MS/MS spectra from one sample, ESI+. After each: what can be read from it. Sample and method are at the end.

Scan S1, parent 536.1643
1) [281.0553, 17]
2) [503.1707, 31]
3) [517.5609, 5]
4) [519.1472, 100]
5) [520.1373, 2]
Reads as siloxane background ion. This scan alone may not settle the call. tR 39.1 min.

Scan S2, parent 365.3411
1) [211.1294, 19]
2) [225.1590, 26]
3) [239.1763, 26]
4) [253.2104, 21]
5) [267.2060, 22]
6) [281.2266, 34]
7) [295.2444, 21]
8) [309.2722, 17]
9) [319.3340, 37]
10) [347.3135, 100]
The ion is C24H45O2+. This scan alone may not settle the call. Some main peaks are unassigned, so the spectrum may be mixed. tR 39.2 min.

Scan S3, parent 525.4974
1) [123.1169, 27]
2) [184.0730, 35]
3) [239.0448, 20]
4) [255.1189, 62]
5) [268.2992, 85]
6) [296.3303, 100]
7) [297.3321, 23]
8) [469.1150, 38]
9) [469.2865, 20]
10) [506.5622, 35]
Small ions: 123.1169 C9H15+. tR 38.8 min.

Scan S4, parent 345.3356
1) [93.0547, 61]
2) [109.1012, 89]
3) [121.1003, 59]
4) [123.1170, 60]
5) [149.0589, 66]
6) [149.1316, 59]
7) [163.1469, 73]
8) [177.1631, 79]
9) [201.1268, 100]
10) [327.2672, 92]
Small ions: 123.1170 C9H15+, 109.1012 C8H13+, 93.0547 C3H9O3+. tR 38.8 min.

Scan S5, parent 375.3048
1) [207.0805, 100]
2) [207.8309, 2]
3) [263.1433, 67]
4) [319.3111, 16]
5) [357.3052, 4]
Best ion formula, uncertain: C28H39+. This scan alone may not settle the call. Some main peaks are unassigned, so the spectrum may be mixed. tR 38.5 min.

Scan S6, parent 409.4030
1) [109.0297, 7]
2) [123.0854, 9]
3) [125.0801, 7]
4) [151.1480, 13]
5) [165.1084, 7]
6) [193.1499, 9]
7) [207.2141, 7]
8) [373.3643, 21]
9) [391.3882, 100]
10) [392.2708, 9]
Likely formula C27H52O2 ([M+H]+, ion C27H53O2+). tR 38.9 min.

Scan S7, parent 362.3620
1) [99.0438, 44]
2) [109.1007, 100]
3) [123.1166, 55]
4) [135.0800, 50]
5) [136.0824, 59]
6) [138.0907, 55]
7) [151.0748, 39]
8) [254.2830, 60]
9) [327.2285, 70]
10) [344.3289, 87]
Small ions: 123.1166 C9H15+, 109.1007 C8H13+. tR 39.0 min.

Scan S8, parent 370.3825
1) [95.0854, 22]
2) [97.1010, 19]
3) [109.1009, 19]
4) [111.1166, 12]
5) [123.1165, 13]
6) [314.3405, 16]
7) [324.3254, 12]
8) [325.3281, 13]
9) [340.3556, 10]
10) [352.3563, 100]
Small ions: 123.1165 C9H15+, 111.1166 C8H15+, 109.1009 C8H13+, 97.1010 C7H13+, 95.0854 C7H11+. tR 38.3 min.

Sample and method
Sample origin: Homo sapiens
Mass spectrometer: LTQ Orbitrap Velos
Study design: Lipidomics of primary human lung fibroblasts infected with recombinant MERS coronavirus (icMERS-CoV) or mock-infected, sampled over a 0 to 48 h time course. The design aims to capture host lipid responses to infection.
Sample: time: 48 h; material: primary lung fibroblasts; method: lipidomics LC-MS/MS, HSST3 column, positive mode; treatment: mock infection (control)
Title: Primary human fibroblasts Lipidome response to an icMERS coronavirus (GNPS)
